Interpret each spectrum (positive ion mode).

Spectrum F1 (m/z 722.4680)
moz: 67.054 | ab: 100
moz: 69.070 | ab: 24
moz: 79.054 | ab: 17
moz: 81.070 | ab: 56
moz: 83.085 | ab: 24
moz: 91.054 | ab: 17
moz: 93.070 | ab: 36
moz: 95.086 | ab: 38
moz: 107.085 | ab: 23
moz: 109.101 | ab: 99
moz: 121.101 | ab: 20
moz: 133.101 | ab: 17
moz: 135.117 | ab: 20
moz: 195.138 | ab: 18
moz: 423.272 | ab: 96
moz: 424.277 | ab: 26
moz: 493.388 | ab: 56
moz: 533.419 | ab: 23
Tentative composition C36H68NO13+. This spectrum alone may not be enough to confirm it. CE 27.5.
Fragment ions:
533.419 C33H57O5+ (C3H11NO8 lost)
493.388 C30H53O5+
195.138 C12H19O2+
135.117 C10H15+
133.101 C10H13+
109.101 C8H13+
107.085 C8H11+
95.086 C7H11+
93.070 C7H9+
91.054 C7H7+
83.085 C6H11+
81.070 C6H9+
79.054 C6H7+
69.070 C5H9+
67.054 C5H7+
Candidates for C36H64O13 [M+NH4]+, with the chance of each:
CC(C)(C)CC(C)(C)c1ccc(OCCOCCOCCOCCOCCOCCOCCOCCOCCOCCOCC(=O)O)cc1 0.30
CCCCCCCCc1ccc(OCCOCCOCCOCCOCCOCCOCCOCCOCCOCCOCC(=O)O)cc1 0.09
something else 0.61

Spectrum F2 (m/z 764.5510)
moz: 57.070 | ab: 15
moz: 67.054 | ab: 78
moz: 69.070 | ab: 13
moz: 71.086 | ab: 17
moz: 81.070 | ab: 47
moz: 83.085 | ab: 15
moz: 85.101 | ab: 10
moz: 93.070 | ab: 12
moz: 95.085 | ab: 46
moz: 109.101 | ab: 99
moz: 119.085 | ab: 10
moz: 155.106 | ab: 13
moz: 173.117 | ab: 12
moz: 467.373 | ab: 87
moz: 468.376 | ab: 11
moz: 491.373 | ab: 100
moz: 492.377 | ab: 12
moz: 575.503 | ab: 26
Fragments with one fitting formula: 173.117 C9H17O3+, 155.106 C9H15O2+, 119.085 C9H11+, 109.101 C8H13+, 95.085 C7H11+, 93.070 C7H9+, 85.101 C6H13+, 83.085 C6H11+, 81.070 C6H9+, 71.086 C5H11+, 69.070 C5H9+, 67.054 C5H7+, 57.070 C4H9+. CE 27.5.

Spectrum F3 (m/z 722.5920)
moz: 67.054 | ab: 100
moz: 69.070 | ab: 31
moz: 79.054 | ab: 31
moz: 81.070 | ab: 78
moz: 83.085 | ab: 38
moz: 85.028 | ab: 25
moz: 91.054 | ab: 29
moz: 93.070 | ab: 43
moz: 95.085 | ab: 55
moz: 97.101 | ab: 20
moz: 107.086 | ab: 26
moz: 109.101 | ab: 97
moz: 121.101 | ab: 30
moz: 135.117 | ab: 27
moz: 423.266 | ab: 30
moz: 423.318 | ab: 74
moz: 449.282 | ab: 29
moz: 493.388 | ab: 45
Tentative composition C43H80NO7+. CE 27.5.
Fragment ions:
493.388 C30H53O5+
135.117 C10H15+
109.101 C8H13+
107.086 C8H11+
97.101 C7H13+
95.085 C7H11+
93.070 C7H9+
91.054 C7H7+
85.028 C4H5O2+
83.085 C6H11+
81.070 C6H9+
79.054 C6H7+
69.070 C5H9+
67.054 C5H7+
